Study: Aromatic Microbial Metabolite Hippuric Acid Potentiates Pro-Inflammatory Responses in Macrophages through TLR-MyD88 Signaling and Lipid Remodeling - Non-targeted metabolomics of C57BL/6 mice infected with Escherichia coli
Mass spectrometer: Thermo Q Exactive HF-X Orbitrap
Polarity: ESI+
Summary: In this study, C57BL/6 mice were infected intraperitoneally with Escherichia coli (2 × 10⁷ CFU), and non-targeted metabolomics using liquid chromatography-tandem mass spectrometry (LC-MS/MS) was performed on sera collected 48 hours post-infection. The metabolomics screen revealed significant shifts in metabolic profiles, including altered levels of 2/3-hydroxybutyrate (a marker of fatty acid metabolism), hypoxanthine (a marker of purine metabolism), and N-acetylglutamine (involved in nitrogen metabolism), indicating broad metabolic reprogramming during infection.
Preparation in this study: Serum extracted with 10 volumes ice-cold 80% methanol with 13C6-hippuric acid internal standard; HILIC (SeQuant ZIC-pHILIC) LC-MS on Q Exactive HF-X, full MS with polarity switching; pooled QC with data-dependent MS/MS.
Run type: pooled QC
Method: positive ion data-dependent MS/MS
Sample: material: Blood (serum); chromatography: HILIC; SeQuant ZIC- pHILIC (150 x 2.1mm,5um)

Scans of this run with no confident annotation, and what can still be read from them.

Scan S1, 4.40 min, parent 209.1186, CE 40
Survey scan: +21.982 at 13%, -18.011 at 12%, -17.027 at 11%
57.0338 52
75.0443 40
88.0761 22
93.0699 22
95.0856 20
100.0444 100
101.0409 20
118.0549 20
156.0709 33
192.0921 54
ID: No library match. No formula scored well. Losses from the precursor: NH3 to 192.0921, C3H9NO2 to 118.0549. Low-mass fragments fit 95.0856 C7H11+, 93.0699 C7H9+, 88.0761 C4H10NO+, 75.0443 C3H7O2+, 57.0338 C3H5O+.

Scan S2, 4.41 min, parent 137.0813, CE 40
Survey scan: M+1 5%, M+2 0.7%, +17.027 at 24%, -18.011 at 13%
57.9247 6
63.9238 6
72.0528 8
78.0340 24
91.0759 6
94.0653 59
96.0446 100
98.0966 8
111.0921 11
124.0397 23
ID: Composition C5H13O4+; not identified further. A better scan would help confirm this. Much of the strong signal is not assigned to this ion.

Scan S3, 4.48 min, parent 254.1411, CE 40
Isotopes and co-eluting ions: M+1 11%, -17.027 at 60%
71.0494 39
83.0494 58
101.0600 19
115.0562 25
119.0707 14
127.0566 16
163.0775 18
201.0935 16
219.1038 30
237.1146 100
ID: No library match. No formula scored well. Losses from the precursor: NH3 to 237.1146, H2O + NH3 to 219.1038, C3H9NO2 to 163.0775. Low-mass fragments fit 119.0707 C5H11O3+.

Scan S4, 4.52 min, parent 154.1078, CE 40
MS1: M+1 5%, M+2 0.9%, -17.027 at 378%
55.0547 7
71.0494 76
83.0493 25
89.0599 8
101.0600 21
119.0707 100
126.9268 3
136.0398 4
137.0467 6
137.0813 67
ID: [M+NH4]+ of C5H12O4, probably Pentaerythritol, OCC(CO)(CO)CO. Likely class: Organooxygen compounds. Estimated probability 0.74.
Fragment ions: 137.0813: C5H13O4+ | 119.0707: C5H11O3+ | 101.0600: C5H9O2+ | 89.0599: C4H9O2+ | 83.0493: C5H7O+ | 71.0494: C4H7O+ | 55.0547: C4H7+
Candidates for C5H12O4 [M+NH4]+, with the chance of each: 0.74 Pentaerythritol, OCC(CO)(CO)CO | 0.03 2-Methylerythritol, CC(O)(CO)C(O)CO | 0.23 other

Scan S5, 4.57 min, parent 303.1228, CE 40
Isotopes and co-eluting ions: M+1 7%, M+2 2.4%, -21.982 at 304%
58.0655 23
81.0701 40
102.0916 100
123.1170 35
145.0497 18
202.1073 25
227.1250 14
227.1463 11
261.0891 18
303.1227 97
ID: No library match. No formula scored well. Low-mass fragments fit 123.1170 C9H15+, 102.0916 C5H12NO+, 81.0701 C6H9+, 58.0655 C3H8N+.

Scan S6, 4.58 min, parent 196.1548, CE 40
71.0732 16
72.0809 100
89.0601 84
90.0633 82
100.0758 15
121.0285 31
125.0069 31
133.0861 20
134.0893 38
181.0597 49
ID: Best ion formula, uncertain: C8H22NO4+. The call may need more than this one scan. Estimated probability 0.74. The spectrum may be mixed.
Fragment ions: 133.0861: C6H13O3+ | 89.0601: C4H9O2+

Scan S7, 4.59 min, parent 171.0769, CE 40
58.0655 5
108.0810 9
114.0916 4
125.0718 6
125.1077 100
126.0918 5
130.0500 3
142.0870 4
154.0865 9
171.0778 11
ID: Best ion formula, uncertain: C7H11N2O3+. The spectrum may be mixed.

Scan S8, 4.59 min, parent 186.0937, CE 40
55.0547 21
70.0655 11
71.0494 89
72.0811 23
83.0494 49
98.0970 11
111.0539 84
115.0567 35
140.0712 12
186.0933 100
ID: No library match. No formula scored well. Low-mass fragments fit 98.0970 C6H12N+, 83.0494 C5H7O+, 72.0811 C4H10N+, 71.0494 C4H7O+, 70.0655 C4H8N+, 55.0547 C4H7+. The spectrum may be mixed.

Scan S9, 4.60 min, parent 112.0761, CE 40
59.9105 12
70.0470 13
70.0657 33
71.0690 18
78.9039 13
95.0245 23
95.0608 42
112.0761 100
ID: Likely formula C6H9NO ([M+H]+, ion C6H10NO+). The spectrum may be mixed.

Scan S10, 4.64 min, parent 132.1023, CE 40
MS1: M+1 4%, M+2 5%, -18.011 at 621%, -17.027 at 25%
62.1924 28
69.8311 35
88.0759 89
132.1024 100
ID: Composition C6H14NO2+; not identified further. A better scan would help confirm this. Estimated probability 0.92.
Fragment ions: 132.1024: C6H14NO2+ precursor | 88.0759: C4H10NO+
Candidates for C6H14NO2 [M]+, with the chance of each: 0.11 2-hydroxy-4,4-dimethylmorpholin-4-ium, C[N+]1(C)CCOC(O)C1 | 0.89 other

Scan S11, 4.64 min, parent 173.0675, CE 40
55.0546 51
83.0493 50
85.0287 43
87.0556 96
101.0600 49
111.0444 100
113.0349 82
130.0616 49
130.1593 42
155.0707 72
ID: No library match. No formula scored well. Losses from the precursor: HNCO to 130.0616. Low-mass fragments fit 113.0349 C4H5N2O2+, 111.0444 C6H7O2+, 101.0600 C5H9O2+, 87.0556 C3H7N2O+, 83.0493 C5H7O+, 55.0546 C4H7+. The spectrum may be mixed.

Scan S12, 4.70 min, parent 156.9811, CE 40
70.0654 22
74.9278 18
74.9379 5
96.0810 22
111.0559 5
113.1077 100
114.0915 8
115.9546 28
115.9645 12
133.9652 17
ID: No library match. No formula scored well. The spectrum may be mixed.

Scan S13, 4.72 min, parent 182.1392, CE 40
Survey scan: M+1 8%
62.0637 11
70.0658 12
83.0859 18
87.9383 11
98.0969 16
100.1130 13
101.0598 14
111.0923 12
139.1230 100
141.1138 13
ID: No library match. No formula scored well. Low-mass fragments fit 141.1138 C6H13N4+, 139.1230 C8H15N2+, 111.0923 C6H11N2+.

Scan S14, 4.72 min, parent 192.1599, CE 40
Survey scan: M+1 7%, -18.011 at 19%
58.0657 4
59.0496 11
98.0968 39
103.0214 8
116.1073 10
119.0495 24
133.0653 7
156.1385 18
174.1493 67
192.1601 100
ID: [M+H]+ of C9H21NO3, probably Triisopropanolamine, CC(O)CN(CC(C)O)CC(C)O. Likely class: Organonitrogen compounds. Estimated probability 0.84.
Fragment ions: 192.1601: C9H22NO3+ precursor | 174.1493: C9H20NO2+ | 156.1385: C9H18NO+ | 116.1073: C6H14NO+ | 98.0968: C6H12N+ | 59.0496: C3H7O+ | 58.0657: C3H8N+
Candidates for C9H21NO3 [M+H]+, with the chance of each: 0.84 Triisopropanolamine, CC(O)CN(CC(C)O)CC(C)O | 0.16 other

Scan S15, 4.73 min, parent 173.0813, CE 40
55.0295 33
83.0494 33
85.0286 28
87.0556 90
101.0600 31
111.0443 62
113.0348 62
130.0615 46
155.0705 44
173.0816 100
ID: Composition C8H13O4+; not identified further. Possibly formed in the source. The spectrum may be mixed.

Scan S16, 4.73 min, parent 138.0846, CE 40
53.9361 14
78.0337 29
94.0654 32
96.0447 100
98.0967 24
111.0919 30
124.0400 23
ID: Best ion formula, uncertain: C5H13O4+. The selected precursor is its M+1 isotope peak. The spectrum may be mixed.

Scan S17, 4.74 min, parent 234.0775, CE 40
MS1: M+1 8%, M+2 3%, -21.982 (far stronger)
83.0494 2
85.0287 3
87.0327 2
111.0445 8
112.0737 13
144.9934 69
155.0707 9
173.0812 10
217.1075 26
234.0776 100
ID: Likely formula C7H17NO4S ([M+Na]+, ion C7H17NNaO4S+). Likely class: Organic sulfonic acids and derivatives. Estimated probability 0.75.
Fragment ions: 234.0776: C7H17NNaO4S+ precursor | 144.9934: C3H6NaO3S+ | 112.0737: C4H11NNaO+ | 111.0445: C6H7O2+ | 85.0287: C4H5O2+
Candidates for C7H17NO4S [M+Na]+, with the chance of each: 0.35 C[N+](C)(CCO)CCCS(=O)(=O)[O-] | 0.65 other

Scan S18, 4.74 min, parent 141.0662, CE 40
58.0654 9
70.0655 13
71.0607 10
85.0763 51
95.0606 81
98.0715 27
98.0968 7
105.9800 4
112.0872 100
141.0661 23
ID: Likely formula C6H8N2O2 ([M+H]+, ion C6H9N2O2+). Estimated probability 0.99. The spectrum may be mixed.
Fragment ions: 141.0661: C6H9N2O2+ precursor | 95.0606: C5H7N2+ | 85.0763: C4H9N2+ | 71.0607: C3H7N2+ | 70.0655: C4H8N+ | 58.0654: C3H8N+

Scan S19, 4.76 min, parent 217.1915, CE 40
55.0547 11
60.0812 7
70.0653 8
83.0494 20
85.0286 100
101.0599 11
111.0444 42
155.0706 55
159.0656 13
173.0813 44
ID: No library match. No formula scored well. Low-mass fragments fit 101.0599 C5H9O2+, 70.0653 C4H8N+, 60.0812 C3H10N+, 55.0547 C4H7+. The spectrum may be mixed.

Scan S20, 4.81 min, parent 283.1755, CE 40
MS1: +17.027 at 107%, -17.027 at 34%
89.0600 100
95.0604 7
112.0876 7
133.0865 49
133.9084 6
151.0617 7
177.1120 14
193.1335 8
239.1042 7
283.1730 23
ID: [M+H]+ of C12H26O7; best candidate, uncertain: Hexaethylene glycol, OCCOCCOCCOCCOCCOCCO. Another ion of the same compound would help confirm this. Estimated probability 0.51.
Fragment ions: 283.1730: C12H27O7+ precursor | 177.1120: C8H17O4+ | 133.0865: C6H13O3+ | 89.0600: C4H9O2+

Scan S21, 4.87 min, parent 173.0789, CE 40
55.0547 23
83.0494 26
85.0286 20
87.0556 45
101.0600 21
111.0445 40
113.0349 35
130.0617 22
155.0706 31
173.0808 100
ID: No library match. No formula scored well. Low-mass fragments fit 113.0349 C4H5N2O2+, 101.0600 C5H9O2+. The spectrum may be mixed.

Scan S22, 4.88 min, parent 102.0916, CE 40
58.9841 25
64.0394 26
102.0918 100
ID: Composition C5H12NO+; not identified further. A better scan would help confirm this. The spectrum may be mixed.

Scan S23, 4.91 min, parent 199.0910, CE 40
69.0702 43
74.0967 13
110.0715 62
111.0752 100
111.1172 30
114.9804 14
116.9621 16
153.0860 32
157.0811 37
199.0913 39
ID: Composition C8H12N3O3+; not identified further. The selected precursor is its M+1 isotope peak.

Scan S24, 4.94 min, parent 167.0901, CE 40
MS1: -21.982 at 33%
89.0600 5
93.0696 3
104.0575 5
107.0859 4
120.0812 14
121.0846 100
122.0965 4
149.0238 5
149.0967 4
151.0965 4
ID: Composition C9H12NO2+; not identified further. The selected precursor is its M+1 isotope peak.

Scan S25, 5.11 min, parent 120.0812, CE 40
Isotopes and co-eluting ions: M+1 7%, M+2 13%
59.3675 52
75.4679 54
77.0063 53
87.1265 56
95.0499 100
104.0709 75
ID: Composition C8H10N+; not identified further. A better scan would help confirm this. Much of the strong signal is not assigned to this ion.

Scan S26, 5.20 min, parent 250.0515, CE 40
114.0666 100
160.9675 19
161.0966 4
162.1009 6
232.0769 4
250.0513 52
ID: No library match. Candidate ion formulas, none certain: C9H14Cl2N3O+, score 0.27. Low-mass fragments fit 114.0666 C4H8N3O+. The spectrum may be mixed.

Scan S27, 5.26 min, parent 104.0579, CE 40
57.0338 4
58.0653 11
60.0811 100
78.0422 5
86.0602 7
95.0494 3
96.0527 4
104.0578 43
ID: Best ion formula, uncertain: C8H7+. The selected precursor is its M+1 isotope peak. The spectrum may be mixed.

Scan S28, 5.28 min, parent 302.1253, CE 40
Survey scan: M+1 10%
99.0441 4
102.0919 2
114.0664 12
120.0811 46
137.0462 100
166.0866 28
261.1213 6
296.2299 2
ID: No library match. Candidate ion formulas, none certain: C14H16N5O3+, score 0.75; C14H24NO2S2+, score 0.25. Top candidate: [M+H]+ of C14H15N5O3. If C14H16N5O3+: assigned ions: 166.0866 C9H12NO2+, 137.0462 C5H5N4O+, 120.0811 C8H10N+, 114.0664 C4H8N3O+.

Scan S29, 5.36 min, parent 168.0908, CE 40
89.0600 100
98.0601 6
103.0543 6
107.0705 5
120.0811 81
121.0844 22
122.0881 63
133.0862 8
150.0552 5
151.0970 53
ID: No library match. No formula scored well. Low-mass fragments fit 120.0811 C8H10N+, 103.0543 C8H7+, 98.0601 C5H8NO+. Possible markers: 120.0811 (phenylalanine immonium). The spectrum may be mixed.

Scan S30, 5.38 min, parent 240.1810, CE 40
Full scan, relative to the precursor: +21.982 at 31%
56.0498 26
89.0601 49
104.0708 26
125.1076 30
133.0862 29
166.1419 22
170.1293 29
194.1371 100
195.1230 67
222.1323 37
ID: Best ion formula, uncertain: C10H26NO5+. The call may need more than this one scan.
